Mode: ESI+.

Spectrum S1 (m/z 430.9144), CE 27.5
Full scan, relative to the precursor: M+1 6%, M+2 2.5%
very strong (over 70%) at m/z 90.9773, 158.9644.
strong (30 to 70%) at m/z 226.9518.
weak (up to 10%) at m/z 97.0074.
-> Probably not a sample metabolite as such: salt cluster ion, C6H6O12Na7+. Retention time: 13.7 min.

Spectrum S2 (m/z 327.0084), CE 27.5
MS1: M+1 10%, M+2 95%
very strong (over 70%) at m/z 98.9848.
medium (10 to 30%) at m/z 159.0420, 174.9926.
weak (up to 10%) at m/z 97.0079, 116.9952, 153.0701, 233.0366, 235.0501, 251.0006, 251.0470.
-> Tentative composition C9H19Cl3O4P+. Retention time: 13.7 min.

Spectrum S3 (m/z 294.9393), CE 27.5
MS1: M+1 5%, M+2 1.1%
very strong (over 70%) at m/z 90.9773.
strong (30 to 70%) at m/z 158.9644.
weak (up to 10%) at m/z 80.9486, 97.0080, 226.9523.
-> Likely inorganic or metal-containing ion. Retention time: 13.7 min.

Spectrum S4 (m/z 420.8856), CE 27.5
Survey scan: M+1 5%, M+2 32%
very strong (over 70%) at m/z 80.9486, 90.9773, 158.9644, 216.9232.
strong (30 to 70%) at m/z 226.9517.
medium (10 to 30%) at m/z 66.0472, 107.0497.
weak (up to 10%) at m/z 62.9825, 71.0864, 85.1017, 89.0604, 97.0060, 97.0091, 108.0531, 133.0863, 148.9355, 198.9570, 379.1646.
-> Likely inorganic or metal-containing ion. Retention time: 13.7 min.

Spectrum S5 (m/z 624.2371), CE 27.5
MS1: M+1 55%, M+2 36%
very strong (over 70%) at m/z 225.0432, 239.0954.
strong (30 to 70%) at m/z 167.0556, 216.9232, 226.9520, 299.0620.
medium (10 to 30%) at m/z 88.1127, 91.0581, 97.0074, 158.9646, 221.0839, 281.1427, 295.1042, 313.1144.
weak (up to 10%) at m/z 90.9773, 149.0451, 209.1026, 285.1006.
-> Likely siloxane background ion. Retention time: 13.7 min.

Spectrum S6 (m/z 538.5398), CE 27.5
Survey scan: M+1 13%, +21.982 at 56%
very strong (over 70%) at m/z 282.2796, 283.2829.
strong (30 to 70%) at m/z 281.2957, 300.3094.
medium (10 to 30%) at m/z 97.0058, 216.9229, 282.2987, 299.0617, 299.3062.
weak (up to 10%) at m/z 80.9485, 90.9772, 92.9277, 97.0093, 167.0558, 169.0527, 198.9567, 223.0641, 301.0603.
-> Ion formula C34H69N2O2+; adduct and structure open. What was isolated is the M+1 isotope of that ion. Retention time: 13.7 min.

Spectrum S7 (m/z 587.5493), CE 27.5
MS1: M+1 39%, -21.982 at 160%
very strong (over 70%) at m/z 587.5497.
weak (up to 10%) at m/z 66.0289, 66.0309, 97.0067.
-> Ion formula C36H72N2NaO2+; adduct and structure open. This ion alone may not settle the call. Retention time: 13.8 min.

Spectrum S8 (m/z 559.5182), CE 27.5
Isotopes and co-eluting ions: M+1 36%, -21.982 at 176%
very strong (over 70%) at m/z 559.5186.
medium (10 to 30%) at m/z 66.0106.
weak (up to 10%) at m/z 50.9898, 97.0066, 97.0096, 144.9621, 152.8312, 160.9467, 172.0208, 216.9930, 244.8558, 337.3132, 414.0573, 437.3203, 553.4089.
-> [M+Na]+ of C34H68N2O2; a weak lead is N-[2-(hexadecanoylamino)ethyl]hexadecanamide, CCCCCCCCCCCCCCCC(=O)NCCNC(=O)CCCCCCCCCCCCCCC or something close to it. Likely class: Fatty Acyls. This ion alone may not settle the call. Retention time: 13.8 min.

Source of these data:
Source: Homo sapiens
Instrument: Thermo Q Exactive Orbitrap
Study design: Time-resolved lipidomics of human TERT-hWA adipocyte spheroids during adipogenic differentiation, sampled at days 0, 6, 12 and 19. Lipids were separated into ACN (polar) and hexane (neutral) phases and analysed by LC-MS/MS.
Sample: strain: TERT-hWA; material: Adipocyte spheroids; method: ACN phase; reversed phase C18; positive mode; treatment: adipogenic differentiation cocktail; extract: ACN phase; time: day 0
Title: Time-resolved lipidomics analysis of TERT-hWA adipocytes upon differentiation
